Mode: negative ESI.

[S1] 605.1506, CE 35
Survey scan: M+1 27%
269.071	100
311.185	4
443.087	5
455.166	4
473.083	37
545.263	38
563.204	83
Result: Best ion formula, uncertain: C28H29O15-. A better scan would help confirm this. Some main peaks are unassigned, so the spectrum may be mixed. tR 62.8 min.

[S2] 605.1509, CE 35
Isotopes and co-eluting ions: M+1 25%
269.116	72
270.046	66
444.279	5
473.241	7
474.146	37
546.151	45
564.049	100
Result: Best ion formula, uncertain: C28H29O15-. A better scan would help confirm this. Some main peaks are unassigned, so the spectrum may be mixed. tR 62.1 min.

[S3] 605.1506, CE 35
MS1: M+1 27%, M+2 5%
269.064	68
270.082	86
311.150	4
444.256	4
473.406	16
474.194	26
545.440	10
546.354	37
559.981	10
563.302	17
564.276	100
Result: Best ion formula, uncertain: C28H29O15-. Some main peaks are unassigned, so the spectrum may be mixed. tR 62.8 min.

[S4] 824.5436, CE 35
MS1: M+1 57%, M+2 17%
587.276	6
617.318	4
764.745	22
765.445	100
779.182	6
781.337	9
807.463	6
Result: Best ion formula, uncertain: C45H79NO10P-. Some main peaks are unassigned, so the spectrum may be mixed. tR 62.4 min.

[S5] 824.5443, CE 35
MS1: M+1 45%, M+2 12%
764.462	100 C42H69O10P-•
801.969	8
806.283	5
Result: Best ion formula, uncertain: C45H79NO10P-. tR 62.6 min.

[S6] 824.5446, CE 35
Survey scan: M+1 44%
733.560	6
764.525	6 C43H75NO8P-
765.541	100 C44H78O8P-
773.392	7
779.253	10
781.213	10
797.341	5
802.812	4
Result: Tentatively the lipid PE 38:5 (C43H76NO8P, [M+CH3COO]-). tR 62.1 min.

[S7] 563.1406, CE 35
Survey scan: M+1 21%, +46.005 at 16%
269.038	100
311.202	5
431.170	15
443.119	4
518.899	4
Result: Best ion formula, uncertain: C26H27O14-. A better scan would help confirm this. tR 62.0 min.

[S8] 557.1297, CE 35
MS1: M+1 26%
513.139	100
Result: Precursor loses CO2 to 513.139. Tentative formulas, best first: C27H25O13- 0.83. If right, neutral C27H26O13, [M-H]-. tR 63.1 min.

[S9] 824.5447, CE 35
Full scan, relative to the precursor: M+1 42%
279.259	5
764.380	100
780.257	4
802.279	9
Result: Best ion formula, uncertain: C45H79NO10P-. Some main peaks are unassigned, so the spectrum may be mixed. tR 62.0 min.

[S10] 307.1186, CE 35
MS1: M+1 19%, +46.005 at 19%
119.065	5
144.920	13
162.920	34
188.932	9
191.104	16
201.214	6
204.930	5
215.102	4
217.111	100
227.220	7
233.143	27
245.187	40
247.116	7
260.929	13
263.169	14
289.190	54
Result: Best ion formula, uncertain: C16H19O6-. Some main peaks are unassigned, so the spectrum may be mixed. tR 62.3 min.

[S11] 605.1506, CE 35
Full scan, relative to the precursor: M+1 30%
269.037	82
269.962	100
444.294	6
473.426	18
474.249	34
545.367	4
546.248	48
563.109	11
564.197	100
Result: Best ion formula, uncertain: C28H29O15-. A better scan would help confirm this. Some main peaks are unassigned, so the spectrum may be mixed. tR 62.0 min.

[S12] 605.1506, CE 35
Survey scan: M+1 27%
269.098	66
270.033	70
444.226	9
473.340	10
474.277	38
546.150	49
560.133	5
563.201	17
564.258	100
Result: Best ion formula, uncertain: C28H29O15-. A better scan would help confirm this. Some main peaks are unassigned, so the spectrum may be mixed. tR 62.8 min.

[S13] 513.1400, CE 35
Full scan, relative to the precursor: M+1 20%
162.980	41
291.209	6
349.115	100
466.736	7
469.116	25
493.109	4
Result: Tentative formulas, best first: C18H31N2O11P2- 0.30. tR 63.1 min.

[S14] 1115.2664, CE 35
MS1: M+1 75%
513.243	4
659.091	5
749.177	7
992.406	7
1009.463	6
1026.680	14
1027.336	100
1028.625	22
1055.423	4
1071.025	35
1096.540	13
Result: Best ion formula, uncertain: C54H51O26-. Some main peaks are unassigned, so the spectrum may be mixed. tR 61.9 min.

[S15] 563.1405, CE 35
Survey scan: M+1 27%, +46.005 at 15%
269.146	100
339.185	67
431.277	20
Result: Best ion formula, uncertain: C26H27O14-. A better scan would help confirm this. Some main peaks are unassigned, so the spectrum may be mixed. tR 62.5 min.

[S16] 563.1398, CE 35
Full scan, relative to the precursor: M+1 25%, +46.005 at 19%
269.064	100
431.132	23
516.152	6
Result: Best ion formula, uncertain: C26H27O14-. A better scan would help confirm this. Some main peaks are unassigned, so the spectrum may be mixed. tR 63.1 min.

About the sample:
Listed for the study as a whole: Petroselinum crispum, blank sample
MS platform: LTQ-FT (Thermo Fisher Scientific)
Sample: tissue: shoot; organism: Petroselinum crispum; treatment: greenhouse grown, 34S labeled
Study: LC-MS analysis of parsley
Repository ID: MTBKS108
